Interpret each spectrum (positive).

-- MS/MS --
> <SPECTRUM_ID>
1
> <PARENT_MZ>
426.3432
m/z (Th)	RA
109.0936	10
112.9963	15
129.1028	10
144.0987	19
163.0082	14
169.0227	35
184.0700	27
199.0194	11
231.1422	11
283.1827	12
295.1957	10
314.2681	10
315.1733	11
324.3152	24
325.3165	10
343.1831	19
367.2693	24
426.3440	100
Mass differences fit C3H9N to 367.2693. Fragments with one fitting formula: 169.0227 C6H5N2O4+, 129.1028 C6H13N2O+. RT = 421 s

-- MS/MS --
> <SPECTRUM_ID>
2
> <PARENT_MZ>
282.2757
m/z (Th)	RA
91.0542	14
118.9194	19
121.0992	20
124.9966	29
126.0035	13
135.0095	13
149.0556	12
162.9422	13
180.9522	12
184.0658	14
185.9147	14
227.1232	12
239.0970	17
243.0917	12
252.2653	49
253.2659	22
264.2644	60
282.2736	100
Mass differences fit H2O to 264.2644, CH2O to 252.2653. RT = 333 s

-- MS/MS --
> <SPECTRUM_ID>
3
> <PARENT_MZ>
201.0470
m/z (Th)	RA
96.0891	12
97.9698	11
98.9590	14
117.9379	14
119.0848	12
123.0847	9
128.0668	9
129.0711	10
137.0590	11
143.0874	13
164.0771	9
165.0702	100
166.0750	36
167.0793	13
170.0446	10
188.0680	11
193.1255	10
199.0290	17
Best ion formula, uncertain: C13H10Cl+. This spectrum alone may not be enough to confirm it. Some main peaks are unassigned, so the spectrum may be mixed. RT = 230 s

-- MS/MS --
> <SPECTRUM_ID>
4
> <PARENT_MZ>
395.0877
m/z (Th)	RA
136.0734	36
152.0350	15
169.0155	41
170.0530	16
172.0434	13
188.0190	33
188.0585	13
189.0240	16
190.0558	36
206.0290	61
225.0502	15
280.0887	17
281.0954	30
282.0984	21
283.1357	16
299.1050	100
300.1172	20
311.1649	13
No annotation. RT = 66 s

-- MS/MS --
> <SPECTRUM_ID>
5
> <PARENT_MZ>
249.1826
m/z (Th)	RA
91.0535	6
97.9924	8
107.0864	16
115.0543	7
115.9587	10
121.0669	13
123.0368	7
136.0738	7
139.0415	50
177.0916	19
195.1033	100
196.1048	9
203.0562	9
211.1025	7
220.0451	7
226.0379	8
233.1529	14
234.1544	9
Not annotated. RT = 305 s

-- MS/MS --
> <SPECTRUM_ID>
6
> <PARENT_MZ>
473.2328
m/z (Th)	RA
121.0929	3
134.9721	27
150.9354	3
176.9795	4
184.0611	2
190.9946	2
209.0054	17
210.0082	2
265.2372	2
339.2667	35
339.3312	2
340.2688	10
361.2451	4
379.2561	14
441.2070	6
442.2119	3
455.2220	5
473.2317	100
Mass differences fit H2O to 455.2220, CH4O to 441.2070. RT = 414 s

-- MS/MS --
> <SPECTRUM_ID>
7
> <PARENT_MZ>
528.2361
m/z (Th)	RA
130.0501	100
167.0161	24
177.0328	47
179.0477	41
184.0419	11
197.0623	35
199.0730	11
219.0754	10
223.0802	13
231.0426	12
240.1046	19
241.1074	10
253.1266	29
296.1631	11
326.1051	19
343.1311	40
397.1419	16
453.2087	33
Best ion formula, uncertain: C24H38N3O8S+. Estimated probability 0.77. RT = 226 s.
Fragment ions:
  130.0501: C5H8NO3+
  167.0161: C8H7O2S+
  184.0419: C8H10NO2S+
  197.0623: C10H13O2S+
  199.0730: C5H15N2O4S+
  219.0754: C11H11N2O3+
  223.0802: C8H15O7+
  240.1046: C12H18NO2S+
  241.1074: C12H17O5+
  326.1051: C15H20NO5S+
  343.1311: C15H23N2O5S+ loss of C9H15NO3
  397.1419: C18H25N2O6S+ loss of C6H13NO2

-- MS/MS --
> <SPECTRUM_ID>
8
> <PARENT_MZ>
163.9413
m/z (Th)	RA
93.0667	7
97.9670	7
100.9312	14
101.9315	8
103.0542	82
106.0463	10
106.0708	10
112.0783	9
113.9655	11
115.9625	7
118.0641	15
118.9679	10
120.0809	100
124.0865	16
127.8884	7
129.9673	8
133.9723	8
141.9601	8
Unassigned. RT = 31 s

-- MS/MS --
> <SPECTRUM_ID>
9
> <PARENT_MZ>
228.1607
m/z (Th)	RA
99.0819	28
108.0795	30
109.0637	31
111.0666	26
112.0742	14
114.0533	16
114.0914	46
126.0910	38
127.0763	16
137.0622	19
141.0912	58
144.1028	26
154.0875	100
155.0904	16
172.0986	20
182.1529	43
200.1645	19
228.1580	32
C12H22NO3+; most likely C12H21NO3 as [M+H]+. No structure assigned. Estimated probability 0.80. RT = 213 s.
Fragment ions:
  108.0795: C7H10N+ loss of C5H12O3
  109.0637: C7H9O+ loss of C5H13NO2
  112.0742: C6H10NO+ loss of C6H12O2
  114.0533: C5H8NO2+ loss of C7H14O
  114.0914: C6H12NO+ loss of C6H10O2
  126.0910: C7H12NO+ loss of C5H10O2
  127.0763: C7H11O2+ loss of C5H11NO
  141.0912: C8H13O2+ loss of C4H9NO
  144.1028: C7H14NO2+ loss of C5H8O
  182.1529: C11H20NO+ loss of CH2O2
  200.1645: C11H22NO2+ loss of CO
  228.1580: precursor

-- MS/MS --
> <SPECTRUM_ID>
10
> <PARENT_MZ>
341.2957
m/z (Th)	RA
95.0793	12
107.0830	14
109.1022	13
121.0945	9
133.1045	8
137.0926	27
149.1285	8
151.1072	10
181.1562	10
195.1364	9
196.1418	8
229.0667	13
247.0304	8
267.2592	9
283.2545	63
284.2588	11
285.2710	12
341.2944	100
Fragments with one fitting formula: 109.1022 C8H13+. RT = 454 s

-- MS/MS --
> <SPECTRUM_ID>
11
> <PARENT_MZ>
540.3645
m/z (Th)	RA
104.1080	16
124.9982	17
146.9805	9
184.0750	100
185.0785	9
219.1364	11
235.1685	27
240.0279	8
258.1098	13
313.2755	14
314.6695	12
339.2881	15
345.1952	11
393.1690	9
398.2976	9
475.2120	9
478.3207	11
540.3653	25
A weak lead: LPC 18:0;O, C26H54NO8P, [M+H]+. Estimated probability 0.60. RT = 366 s.
Fragment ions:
  104.1080: C5H14NO+
  124.9982: C2H6O4P+
  184.0750: C12H10NO+
  219.1364: C14H19O2+
  235.1685: C15H23O2+
  313.2755: C19H37O3+
  339.2881: C21H39O3+
  540.3653: precursor

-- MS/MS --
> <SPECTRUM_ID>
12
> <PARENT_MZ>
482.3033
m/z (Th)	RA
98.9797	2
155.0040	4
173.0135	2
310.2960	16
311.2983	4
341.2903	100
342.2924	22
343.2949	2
Tentative formulas, best first: C25H44N3O4S+ (score 0.09, explains 85%). RT = 403 s

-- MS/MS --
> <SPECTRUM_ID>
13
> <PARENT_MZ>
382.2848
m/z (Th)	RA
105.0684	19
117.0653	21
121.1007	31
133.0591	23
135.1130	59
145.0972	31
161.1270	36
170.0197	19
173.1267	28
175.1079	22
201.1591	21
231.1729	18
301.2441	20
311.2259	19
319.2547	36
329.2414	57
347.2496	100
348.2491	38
Mass differences fit H2O + NH3 to 347.2496. Fragments with one fitting formula: 121.1007 C9H13+. RT = 317 s

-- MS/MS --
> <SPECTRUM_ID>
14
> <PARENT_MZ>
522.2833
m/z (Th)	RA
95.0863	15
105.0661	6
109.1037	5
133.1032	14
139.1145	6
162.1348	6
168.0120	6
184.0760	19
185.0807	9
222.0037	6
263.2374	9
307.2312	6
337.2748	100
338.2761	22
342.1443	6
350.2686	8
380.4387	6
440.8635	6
A weak lead: LPS 18:2, C24H44NO9P, [M+H]+. Estimated probability 0.59. RT = 321 s.
Fragment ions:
  95.0863: C7H11+
  184.0760: C12H10NO+
  263.2374: C18H31O+
  337.2748: C21H37O3+ loss of C3H8NO6P
  350.2686: C21H36NO3+ loss of C3H9O6P

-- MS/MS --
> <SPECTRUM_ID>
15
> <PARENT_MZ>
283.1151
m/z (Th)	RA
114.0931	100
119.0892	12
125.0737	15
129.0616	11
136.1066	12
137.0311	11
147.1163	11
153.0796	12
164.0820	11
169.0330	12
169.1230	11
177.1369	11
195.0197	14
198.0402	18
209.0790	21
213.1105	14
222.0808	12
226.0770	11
Fragments with one fitting formula: 169.1230 C10H17O2+, 147.1163 C11H15+. RT = 153 s

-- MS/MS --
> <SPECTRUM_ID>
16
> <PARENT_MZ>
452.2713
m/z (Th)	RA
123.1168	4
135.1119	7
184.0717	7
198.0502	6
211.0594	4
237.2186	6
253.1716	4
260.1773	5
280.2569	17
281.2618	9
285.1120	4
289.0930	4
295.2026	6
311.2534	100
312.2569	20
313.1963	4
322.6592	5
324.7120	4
Mass differences fit C2H8NO4P to 311.2534. Fragments with one fitting formula: 135.1119 C5H15N2O2+. RT = 318 s

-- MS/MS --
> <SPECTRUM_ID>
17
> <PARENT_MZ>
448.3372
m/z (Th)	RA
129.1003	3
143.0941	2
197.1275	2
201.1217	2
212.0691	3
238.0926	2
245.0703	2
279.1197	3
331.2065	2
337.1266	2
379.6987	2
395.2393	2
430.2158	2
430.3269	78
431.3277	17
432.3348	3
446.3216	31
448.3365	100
Mass differences fit H2O to 430.3269. Tentative formulas, best first: C22H46N3O6+ (score 0.13, explains 59%). RT = 172 s

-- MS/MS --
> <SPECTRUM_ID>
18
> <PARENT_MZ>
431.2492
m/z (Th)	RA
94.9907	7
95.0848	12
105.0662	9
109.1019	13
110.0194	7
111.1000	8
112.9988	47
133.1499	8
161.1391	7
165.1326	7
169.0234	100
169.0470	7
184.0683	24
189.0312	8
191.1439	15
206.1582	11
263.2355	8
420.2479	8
Fragments with one fitting formula: 161.1391 C6H17N4O+, 109.1019 C8H13+. RT = 381 s

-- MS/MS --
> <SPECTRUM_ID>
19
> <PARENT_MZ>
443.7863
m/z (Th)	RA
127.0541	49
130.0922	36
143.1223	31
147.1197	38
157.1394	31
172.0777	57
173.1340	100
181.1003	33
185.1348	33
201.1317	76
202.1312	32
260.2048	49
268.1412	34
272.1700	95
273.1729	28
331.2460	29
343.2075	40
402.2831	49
Fragments with one fitting formula: 127.0541 C10H7+. RT = 163 s

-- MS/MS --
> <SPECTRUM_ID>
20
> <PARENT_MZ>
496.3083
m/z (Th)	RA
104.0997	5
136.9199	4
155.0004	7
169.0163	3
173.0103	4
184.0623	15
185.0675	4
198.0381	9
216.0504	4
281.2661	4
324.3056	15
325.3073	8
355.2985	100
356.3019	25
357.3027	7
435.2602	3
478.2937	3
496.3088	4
Best ion formula, uncertain: C27H46NO5S+. This spectrum alone may not be enough to confirm it. Estimated probability 0.62. RT = 433 s.
Fragment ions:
  155.0004: C3H7O5S+
  184.0623: C5H14NO4S+
  325.3073: C21H41O2+ loss of C6H5NO3S
  355.2985: C25H39O+ loss of C2H7NO4S
  496.3088: precursor
Structure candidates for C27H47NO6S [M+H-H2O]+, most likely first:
  CC(CCC(=O)NC(CO)CS(=O)(=O)O)C1CCC2C3CCC4CC(O)CCC4(C)C3CCC12C (21%)
  CC(CCC(=O)NCC(O)CS(=O)(=O)O)C1CCC2C3CCC4CC(O)CCC4(C)C3CCC12C (in silico) (3%)
  other (76%)

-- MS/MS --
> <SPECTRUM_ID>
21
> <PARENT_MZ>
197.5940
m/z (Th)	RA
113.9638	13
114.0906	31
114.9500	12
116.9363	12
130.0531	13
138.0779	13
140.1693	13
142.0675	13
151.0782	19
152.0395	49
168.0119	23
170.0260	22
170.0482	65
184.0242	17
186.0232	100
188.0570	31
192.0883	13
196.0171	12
Not annotated. RT = 60 s

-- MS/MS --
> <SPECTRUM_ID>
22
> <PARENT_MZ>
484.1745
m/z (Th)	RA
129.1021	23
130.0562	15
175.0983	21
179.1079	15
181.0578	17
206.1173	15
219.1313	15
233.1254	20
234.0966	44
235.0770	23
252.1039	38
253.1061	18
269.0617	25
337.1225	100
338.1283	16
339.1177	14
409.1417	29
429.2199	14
Mass differences fit C2H5NO2 to 409.1417. RT = 180 s

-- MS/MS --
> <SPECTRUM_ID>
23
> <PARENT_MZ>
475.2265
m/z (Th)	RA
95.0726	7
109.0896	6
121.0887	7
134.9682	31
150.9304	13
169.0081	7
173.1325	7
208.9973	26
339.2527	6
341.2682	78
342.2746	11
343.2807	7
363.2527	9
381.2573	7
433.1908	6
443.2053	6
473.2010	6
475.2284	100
Fragments with one fitting formula: 173.1325 C13H17+. RT = 448 s

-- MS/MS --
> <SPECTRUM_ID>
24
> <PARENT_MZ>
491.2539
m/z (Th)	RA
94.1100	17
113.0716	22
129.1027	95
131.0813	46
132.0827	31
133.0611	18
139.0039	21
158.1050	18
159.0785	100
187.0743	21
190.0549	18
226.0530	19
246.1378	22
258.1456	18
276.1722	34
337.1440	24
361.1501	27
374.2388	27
Fragments with one fitting formula: 129.1027 C6H13N2O+, 113.0716 C5H9N2O+. RT = 149 s

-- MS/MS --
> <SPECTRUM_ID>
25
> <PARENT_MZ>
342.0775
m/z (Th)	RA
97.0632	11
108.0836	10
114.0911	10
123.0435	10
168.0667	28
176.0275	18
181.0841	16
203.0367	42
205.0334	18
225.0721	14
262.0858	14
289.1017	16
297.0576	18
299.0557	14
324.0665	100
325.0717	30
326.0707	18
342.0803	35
Likely alpha-Hydroxymidazolam, OCc1ncc2n1-c1ccc(Cl)cc1C(c1ccccc1F)=NC2 (C18H13ClFN3O, [M+H]+). Estimated probability 0.78. RT = 182 s.
Fragment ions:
  176.0275: C7H8ClFNO+ loss of C11H6N2
  225.0721: C15H10FO+ loss of C3H4ClN3
  297.0576: C17H11ClFN2+ loss of CH3NO
  324.0665: C18H12ClFN3+ loss of H2O
  342.0803: precursor
Structure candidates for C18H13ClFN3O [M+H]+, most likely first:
  alpha-Hydroxymidazolam, OCc1ncc2n1-c1ccc(Cl)cc1C(c1ccccc1F)=NC2 (78%)
  other (22%)

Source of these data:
Source: Homo sapiens
MS platform: maXis
Material: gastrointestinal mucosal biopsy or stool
Method: organic extract, maXis
Data set: Human dataset
Repository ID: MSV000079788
